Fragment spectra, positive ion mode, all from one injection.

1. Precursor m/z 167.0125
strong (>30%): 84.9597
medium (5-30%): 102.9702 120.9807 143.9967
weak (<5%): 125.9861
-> Reads as inorganic or metal-containing ion. Estimated probability 0.80. Eluted at 332 s.

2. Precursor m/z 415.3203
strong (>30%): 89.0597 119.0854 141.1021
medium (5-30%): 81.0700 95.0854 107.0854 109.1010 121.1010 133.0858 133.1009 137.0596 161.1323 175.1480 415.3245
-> Ion C27H43O3+, likely [M+H]+ of C27H42O3; structure open. Estimated probability 0.82. Eluted at 331 s.
Assigned peaks: 415.3245 = C27H43O3+ precursor; 175.1480 = C13H19+; 161.1323 = C12H17+; 137.0596 = C8H9O2+; 119.0854 = C9H11+; 109.1010 = C8H13+; 107.0854 = C8H11+; 95.0854 = C7H11+; 81.0700 = C6H9+

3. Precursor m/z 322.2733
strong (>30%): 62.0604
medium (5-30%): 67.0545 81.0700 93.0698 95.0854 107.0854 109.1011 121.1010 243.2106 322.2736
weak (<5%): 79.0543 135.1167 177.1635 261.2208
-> A weak lead: NAE 18:3, C20H35NO2, [M+H]+. Estimated probability 0.98. Eluted at 330 s.
Assigned peaks: 322.2736 = C20H36NO2+ precursor; 261.2208 = C18H29O+; 243.2106 = C18H27+; 109.1011 = C8H13+; 107.0854 = C8H11+; 95.0854 = C7H11+; 93.0698 = C7H9+; 81.0700 = C6H9+; 67.0545 = C5H7+; 62.0604 = C2H8NO+

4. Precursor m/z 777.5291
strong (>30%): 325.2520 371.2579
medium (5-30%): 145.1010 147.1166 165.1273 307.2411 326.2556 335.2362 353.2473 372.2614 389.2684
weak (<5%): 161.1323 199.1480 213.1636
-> Tentative composition C48H73O8+. Estimated probability 0.90. Eluted at 327 s.
Assigned peaks: 389.2684 = C24H37O4+; 371.2579 = C24H35O3+; 353.2473 = C24H33O2+; 335.2362 = C24H31O+; 325.2520 = C23H33O+; 307.2411 = C23H31+; 213.1636 = C16H21+; 165.1273 = C11H17O+; 147.1166 = C11H15+; 145.1010 = C11H13+

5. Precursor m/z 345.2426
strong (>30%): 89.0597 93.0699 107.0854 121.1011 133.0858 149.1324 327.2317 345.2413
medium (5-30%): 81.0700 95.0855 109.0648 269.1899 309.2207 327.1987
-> Tentative composition C22H33O3+. Estimated probability 0.70. Eluted at 335 s.
Assigned peaks: 345.2413 = C22H33O3+ precursor; 327.2317 = C22H31O2+; 309.2207 = C22H29O+; 269.1899 = C19H25O+; 149.1324 = C11H17+; 109.0648 = C7H9O+; 107.0854 = C8H11+; 95.0855 = C7H11+; 93.0699 = C7H9+; 81.0700 = C6H9+

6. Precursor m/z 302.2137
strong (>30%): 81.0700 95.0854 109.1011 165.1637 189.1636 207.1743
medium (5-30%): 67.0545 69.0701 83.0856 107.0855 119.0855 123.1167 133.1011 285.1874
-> Tentative composition C16H32NO2S+. Estimated probability 0.81. Eluted at 342 s.
Assigned peaks: 285.1874 = C16H29O2S+; 207.1743 = C14H23O+; 189.1636 = C14H21+; 165.1637 = C12H21+; 123.1167 = C9H15+; 119.0855 = C9H11+; 109.1011 = C8H13+; 107.0855 = C8H11+; 95.0854 = C7H11+; 83.0856 = C6H11+; 81.0700 = C6H9+; 69.0701 = C5H9+; 67.0545 = C5H7+

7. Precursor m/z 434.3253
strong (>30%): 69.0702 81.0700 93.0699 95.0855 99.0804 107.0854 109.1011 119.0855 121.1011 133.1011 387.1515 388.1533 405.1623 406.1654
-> Ion C26H44NO4+, likely [M+NH4]+ of C26H40O4; structure open. Estimated probability 0.85. Eluted at 326 s.
Structure candidates for C26H43NO4 [M+H]+, most likely first: 15% Glycolithocholic acid, CC(CCC(=O)NCC(=O)O)C1CCC2C3CCC4CC(O)CCC4(C)C3CCC12C; 85% not listed
Assigned peaks: 119.0855 = C9H11+; 109.1011 = C8H13+; 107.0854 = C8H11+; 99.0804 = C6H11O+; 95.0855 = C7H11+; 93.0699 = C7H9+; 81.0700 = C6H9+; 69.0702 = C5H9+

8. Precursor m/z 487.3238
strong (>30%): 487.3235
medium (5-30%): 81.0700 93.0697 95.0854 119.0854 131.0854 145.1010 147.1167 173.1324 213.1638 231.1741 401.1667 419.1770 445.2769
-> Ion C24H48NaO8+, likely [M+Na]+ of C24H48O8; structure open. Another ion of the same compound would help confirm this. Estimated probability 0.78. Eluted at 331 s.
Assigned peaks: 487.3235 = C24H48NaO8+ precursor; 445.2769 = C21H42NaO8+; 231.1741 = C16H23O+; 213.1638 = C16H21+; 173.1324 = C13H17+; 147.1167 = C11H15+; 145.1010 = C11H13+; 131.0854 = C10H11+; 119.0854 = C9H11+; 95.0854 = C7H11+; 93.0697 = C7H9+; 81.0700 = C6H9+

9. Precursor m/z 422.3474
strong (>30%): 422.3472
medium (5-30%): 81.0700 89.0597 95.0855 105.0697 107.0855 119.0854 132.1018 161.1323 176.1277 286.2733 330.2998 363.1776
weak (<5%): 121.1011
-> Ion C22H48NO6+, likely [M]+ of C22H48NO6; structure open. This scan alone may not settle the call. Estimated probability 0.73. Eluted at 335 s.
Assigned peaks: 422.3472 = C22H48NO6+ precursor; 330.2998 = C19H40NO3+; 286.2733 = C17H36NO2+; 176.1277 = C8H18NO3+; 161.1323 = C12H17+; 132.1018 = C6H14NO2+; 119.0854 = C9H11+; 107.0855 = C8H11+; 105.0697 = C8H9+; 95.0855 = C7H11+; 81.0700 = C6H9+

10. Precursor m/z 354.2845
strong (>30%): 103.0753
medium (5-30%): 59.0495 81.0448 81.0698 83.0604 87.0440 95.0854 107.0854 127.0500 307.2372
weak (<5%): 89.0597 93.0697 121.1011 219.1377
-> Ion C17H40NO6+, likely [M+NH4]+ of C17H36O6; structure open. This scan alone may not settle the call. Estimated probability 0.79. Eluted at 335 s.
Structure candidates for C17H36O6 [M+NH4]+, most likely first: 11% CCCCCCOCCOCCOCCOCCOCCOC; 89% not listed
Assigned peaks: 107.0854 = C8H11+; 103.0753 = C5H11O2+; 95.0854 = C7H11+; 93.0697 = C7H9+; 89.0597 = C4H9O2+; 87.0440 = C4H7O2+; 81.0698 = C6H9+; 59.0495 = C3H7O+

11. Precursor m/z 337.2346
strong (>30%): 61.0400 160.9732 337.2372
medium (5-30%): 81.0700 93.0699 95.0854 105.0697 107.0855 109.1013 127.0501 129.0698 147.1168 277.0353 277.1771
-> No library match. No confident formula. Low-mass fragments fit 129.0698 C10H9+, 127.0501 C5H7N2O2+, 109.1013 C8H13+, 107.0855 C8H11+, 105.0697 C8H9+, 95.0854 C7H11+, 93.0699 C7H9+, 81.0700 C6H9+. Eluted at 332 s.

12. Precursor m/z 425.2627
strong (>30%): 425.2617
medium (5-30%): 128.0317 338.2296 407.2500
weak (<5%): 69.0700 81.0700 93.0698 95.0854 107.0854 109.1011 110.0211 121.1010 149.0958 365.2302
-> Ion C20H38N2NaO6+, likely [M+Na]+ of C20H38N2O6; structure open. Another ion of the same compound would help confirm this. Estimated probability 0.74. Eluted at 339 s.
Assigned peaks: 425.2617 = C20H38N2NaO6+ precursor; 407.2500 = C20H36N2NaO5+; 365.2302 = C19H34NaO5+; 338.2296 = C17H33NNaO4+; 149.0958 = C10H13O+; 128.0317 = C3H7NNaO3+; 110.0211 = C3H5NNaO2+; 109.1011 = C8H13+; 107.0854 = C8H11+; 95.0854 = C7H11+; 93.0698 = C7H9+; 81.0700 = C6H9+; 69.0700 = C5H9+

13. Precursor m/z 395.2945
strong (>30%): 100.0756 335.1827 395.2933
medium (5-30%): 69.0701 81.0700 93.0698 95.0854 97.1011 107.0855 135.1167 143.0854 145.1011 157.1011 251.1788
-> Ion formula C27H39O2+; adduct and structure open. Estimated probability 1.00. Eluted at 328 s.
Structure candidates, most likely first: 19% Calcipotriol, C=C1C(=CC=C2CCCC3(C)C2CCC3C(C)C=CC(O)C2CC2)CC(O)CC1O as [M+H-H2O]+; 3% CC(CCCC(C)C1CCC2C3=CC=C4CC(O)CC(O)C4(C)C3CCC21C)C(=O)O as [M+H-2H2O]+ (in silico); 78% not listed
Assigned peaks: 395.2933 = C27H39O2+ precursor; 251.1788 = C19H23+; 157.1011 = C12H13+; 145.1011 = C11H13+; 143.0854 = C11H11+; 135.1167 = C10H15+; 107.0855 = C8H11+; 97.1011 = C7H13+; 95.0854 = C7H11+; 93.0698 = C7H9+; 81.0700 = C6H9+; 69.0701 = C5H9+

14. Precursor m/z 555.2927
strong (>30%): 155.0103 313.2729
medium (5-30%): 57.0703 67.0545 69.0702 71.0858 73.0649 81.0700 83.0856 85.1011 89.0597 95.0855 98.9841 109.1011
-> Likely the lipid LPI 16:0 (C25H49O12P, [M+H-H2O]+). Estimated probability 0.80. Eluted at 334 s.
Assigned peaks: 313.2729 = C19H37O3+; 155.0103 = C3H8O5P+; 109.1011 = C8H13+; 98.9841 = H4O4P+; 95.0855 = C7H11+; 89.0597 = C4H9O2+; 85.1011 = C6H13+; 83.0856 = C6H11+; 81.0700 = C6H9+; 73.0649 = C4H9O+; 71.0858 = C5H11+; 69.0702 = C5H9+; 67.0545 = C5H7+; 57.0703 = C4H9+

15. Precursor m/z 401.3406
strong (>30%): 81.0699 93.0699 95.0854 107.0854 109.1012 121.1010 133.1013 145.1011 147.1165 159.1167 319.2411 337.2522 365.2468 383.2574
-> Ion formula C27H45O2+; adduct and structure open. Likely class: Steroids and steroid derivatives. Estimated probability 0.98. Eluted at 338 s.
Structure candidates, most likely first: 7% 27alpha-Hydroxy-8-dehydrocholesterol, CC(CO)CCCC(C)C1CCC2C3=C(CCC21C)C1(C)CCC(O)CC1=CC3 as [M+H]+; 5% Calcidiol, C=C1CCC(O)CC1=CC=C1CCCC2(C)C1CCC2C(C)CCCC(C)(C)O as [M+H]+; 5% cholest-5-ene-3beta,7alpha,26-triol, CC(CO)CCCC(C)C1CCC2C3C(O)C=C4CC(O)CCC4(C)C3CCC12C as [M+H-H2O]+; 4% cholesta-5,7-dien-3beta,25-diol, CC(CCCC(C)(C)O)C1CCC2C3=CC=C4CC(O)CCC4(C)C3CCC21C as [M+H]+; 4% alfacalcidol, C=C1C(=CC=C2CCCC3(C)C2CCC3C(C)CCCC(C)C)CC(O)CC1O as [M+H]+; 75% not listed
Assigned peaks: 159.1167 = C12H15+; 147.1165 = C11H15+; 145.1011 = C11H13+; 109.1012 = C8H13+; 107.0854 = C8H11+; 95.0854 = C7H11+; 93.0699 = C7H9+; 81.0699 = C6H9+

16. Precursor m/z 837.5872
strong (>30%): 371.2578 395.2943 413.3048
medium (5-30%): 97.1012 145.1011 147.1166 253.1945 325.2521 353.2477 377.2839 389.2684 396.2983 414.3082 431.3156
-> Ion C51H81O9+, likely [M+H]+ of C51H80O9; structure open. Estimated probability 0.70. Eluted at 328 s.
Assigned peaks: 431.3156 = C27H43O4+; 413.3048 = C27H41O3+; 395.2943 = C27H39O2+; 389.2684 = C24H37O4+; 377.2839 = C27H37O+; 371.2578 = C24H35O3+; 353.2477 = C24H33O2+; 325.2521 = C23H33O+; 253.1945 = C19H25+; 147.1166 = C11H15+; 145.1011 = C11H13+; 97.1012 = C7H13+

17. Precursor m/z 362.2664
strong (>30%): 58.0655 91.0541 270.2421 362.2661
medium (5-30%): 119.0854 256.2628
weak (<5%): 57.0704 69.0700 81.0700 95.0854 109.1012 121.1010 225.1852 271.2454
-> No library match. No confident formula. Low-mass fragments fit 119.0854 C9H11+, 91.0541 C7H7+, 58.0655 C3H8N+. Eluted at 331 s.

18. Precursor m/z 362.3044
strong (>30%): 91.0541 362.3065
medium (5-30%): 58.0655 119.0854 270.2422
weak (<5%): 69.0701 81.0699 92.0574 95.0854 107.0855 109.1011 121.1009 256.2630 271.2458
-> [M]+ of C23H40NO2; a weak lead is C[N+](C)(CCCCCCCCCCCCCC(=O)O)Cc1ccccc1 or something close to it. Estimated probability 0.65. Eluted at 331 s.
Structure candidates for C23H40NO2 [M]+, most likely first: 65% C[N+](C)(CCCCCCCCCCCCCC(=O)O)Cc1ccccc1; 35% not listed
Assigned peaks: 362.3065 = C23H40NO2+ precursor; 270.2422 = C16H32NO2+; 256.2630 = C16H34NO+; 119.0854 = C9H11+; 91.0541 = C7H7+; 81.0699 = C6H9+; 58.0655 = C3H8N+

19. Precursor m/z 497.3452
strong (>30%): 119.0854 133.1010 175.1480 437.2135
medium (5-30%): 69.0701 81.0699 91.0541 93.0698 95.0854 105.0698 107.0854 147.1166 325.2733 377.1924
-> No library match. No confident formula. Low-mass fragments fit 147.1166 C11H15+, 119.0854 C9H11+, 107.0854 C8H11+, 105.0698 C8H9+, 95.0854 C7H11+, 93.0698 C7H9+, 91.0541 C7H7+, 81.0699 C6H9+, 69.0701 C5H9+. Eluted at 341 s.

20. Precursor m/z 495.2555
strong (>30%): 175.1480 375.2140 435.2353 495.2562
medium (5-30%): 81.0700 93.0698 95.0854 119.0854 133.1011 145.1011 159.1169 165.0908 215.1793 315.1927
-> Ion C24H40NaO9+, likely [M+Na]+ of C24H40O9; structure open. Estimated probability 0.77. Eluted at 340 s.
Assigned peaks: 495.2562 = C24H40NaO9+ precursor; 435.2353 = C22H36NaO7+; 375.2140 = C20H32NaO5+; 315.1927 = C18H28NaO3+; 215.1793 = C16H23+; 175.1480 = C13H19+; 165.0908 = C10H13O2+; 159.1169 = C12H15+; 145.1011 = C11H13+; 119.0854 = C9H11+; 95.0854 = C7H11+; 93.0698 = C7H9+; 81.0700 = C6H9+

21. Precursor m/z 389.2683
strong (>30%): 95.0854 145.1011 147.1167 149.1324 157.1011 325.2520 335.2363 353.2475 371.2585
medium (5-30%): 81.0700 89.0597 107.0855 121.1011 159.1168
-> Ion C24H37O4+, likely [M+H]+ of C24H36O4; structure open. Estimated probability 0.86. Eluted at 332 s.
Structure candidates for C24H36O4 [M+H]+, most likely first: 48% 3,12-Diketocholanic acid, CC(CCC(=O)O)C1CCC2C3CCC4CC(=O)CCC4(C)C3CC(=O)C12C; 4% 7,12-Dioxo-5beta-cholan-24-oic acid, CC(CCC(=O)O)C1CCC2C3C(=O)CC4CCCCC4(C)C3CC(=O)C12C; 4% CC(CCC(=O)O)C1CCC2C3CCC4CCCC(=O)C4(C)C3CC(=O)C12C; 3% 3,7-Diketocholanic acid, CC(CCC(=O)O)C1CCC2C3C(=O)CC4CC(=O)CCC4(C)C3CCC12C; 41% not listed
Assigned peaks: 371.2585 = C24H35O3+; 353.2475 = C24H33O2+; 335.2363 = C24H31O+; 325.2520 = C23H33O+; 159.1168 = C12H15+; 157.1011 = C12H13+; 149.1324 = C11H17+; 147.1167 = C11H15+; 145.1011 = C11H13+; 107.0855 = C8H11+; 95.0854 = C7H11+; 81.0700 = C6H9+

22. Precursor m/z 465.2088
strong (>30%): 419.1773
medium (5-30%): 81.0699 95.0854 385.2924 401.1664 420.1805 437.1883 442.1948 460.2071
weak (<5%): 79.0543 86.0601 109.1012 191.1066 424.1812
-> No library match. No confident formula. Low-mass fragments fit 95.0854 C7H11+, 81.0699 C6H9+. Eluted at 339 s.

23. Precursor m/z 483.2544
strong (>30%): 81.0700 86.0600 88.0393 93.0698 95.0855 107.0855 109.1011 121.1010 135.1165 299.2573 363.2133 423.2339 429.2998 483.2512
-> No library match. Tentative formulas, best first: C20H39N2O11+, score 0.61. Under C20H39N2O11+: assigned ions: 423.2339 C18H35N2O9+, 363.2133 C16H31N2O7+, 299.2573 C18H35O3+, 135.1165 C10H15+, 109.1011 C8H13+, 107.0855 C8H11+, 95.0855 C7H11+, 93.0698 C7H9+, 88.0393 C3H6NO2+, 86.0600 C4H8NO+, 81.0700 C6H9+. Neutral losses: C2H4O2 to 423.2339. Eluted at 336 s.

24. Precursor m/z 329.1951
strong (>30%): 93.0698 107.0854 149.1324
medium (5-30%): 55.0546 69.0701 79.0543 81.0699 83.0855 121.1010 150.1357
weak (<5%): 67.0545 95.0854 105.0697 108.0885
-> Ion C17H29O6+, likely [M+H]+ of C17H28O6; structure open. Estimated probability 0.88. Eluted at 330 s.
Assigned peaks: 149.1324 = C11H17+; 107.0854 = C8H11+; 95.0854 = C7H11+; 93.0698 = C7H9+; 83.0855 = C6H11+; 81.0699 = C6H9+; 79.0543 = C6H7+; 69.0701 = C5H9+; 55.0546 = C4H7+

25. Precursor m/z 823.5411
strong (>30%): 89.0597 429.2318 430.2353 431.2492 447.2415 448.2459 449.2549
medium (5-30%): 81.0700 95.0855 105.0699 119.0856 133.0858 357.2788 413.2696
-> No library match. No confident formula. Low-mass fragments fit 119.0856 C9H11+, 105.0699 C8H9+, 95.0855 C7H11+, 89.0597 C4H9O2+, 81.0700 C6H9+. Eluted at 343 s.

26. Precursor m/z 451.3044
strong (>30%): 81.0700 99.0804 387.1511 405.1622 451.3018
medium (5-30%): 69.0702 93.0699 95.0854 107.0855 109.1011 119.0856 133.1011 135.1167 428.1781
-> Ion formula C26H43O6+; adduct and structure open. Estimated probability 0.95. Eluted at 333 s.
Assigned peaks: 451.3018 = C26H43O6+ precursor; 135.1167 = C10H15+; 119.0856 = C9H11+; 109.1011 = C8H13+; 107.0855 = C8H11+; 99.0804 = C6H11O+; 95.0854 = C7H11+; 93.0699 = C7H9+; 81.0700 = C6H9+; 69.0702 = C5H9+

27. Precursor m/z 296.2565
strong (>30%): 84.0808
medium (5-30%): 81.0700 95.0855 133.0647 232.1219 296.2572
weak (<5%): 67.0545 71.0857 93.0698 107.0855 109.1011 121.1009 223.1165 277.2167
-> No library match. No confident formula. Low-mass fragments fit 95.0855 C7H11+, 84.0808 C5H10N+, 81.0700 C6H9+. Eluted at 326 s.

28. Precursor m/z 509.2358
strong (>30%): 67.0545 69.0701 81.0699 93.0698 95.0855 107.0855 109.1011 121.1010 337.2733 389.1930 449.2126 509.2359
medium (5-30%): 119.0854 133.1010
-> Tentative composition C24H38NaO10+. Estimated probability 0.70. Eluted at 336 s.
Assigned peaks: 509.2359 = C24H38NaO10+ precursor; 449.2126 = C22H34NaO8+; 389.1930 = C20H30NaO6+; 337.2733 = C21H37O3+; 119.0854 = C9H11+; 109.1011 = C8H13+; 107.0855 = C8H11+; 95.0855 = C7H11+; 93.0698 = C7H9+; 81.0699 = C6H9+; 69.0701 = C5H9+; 67.0545 = C5H7+

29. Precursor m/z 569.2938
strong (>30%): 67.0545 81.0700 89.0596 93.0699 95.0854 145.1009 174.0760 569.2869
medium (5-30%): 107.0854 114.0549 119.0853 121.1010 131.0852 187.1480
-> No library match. No confident formula. Low-mass fragments fit 145.1009 C11H13+, 131.0852 C10H11+, 119.0853 C9H11+, 114.0549 C5H8NO2+, 107.0854 C8H11+, 95.0854 C7H11+, 93.0699 C7H9+, 89.0596 C4H9O2+, 81.0700 C6H9+, 67.0545 C5H7+. Eluted at 336 s.

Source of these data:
Species: Homo sapiens
Mass spectrometer: Q Exactive
Study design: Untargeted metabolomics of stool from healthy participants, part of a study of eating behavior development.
Sample: method: C18 RP-UHPLC, Q Exactive, positive mode; material: stool; extract: ethanol-water (9:1); clinical group: healthy
Dataset: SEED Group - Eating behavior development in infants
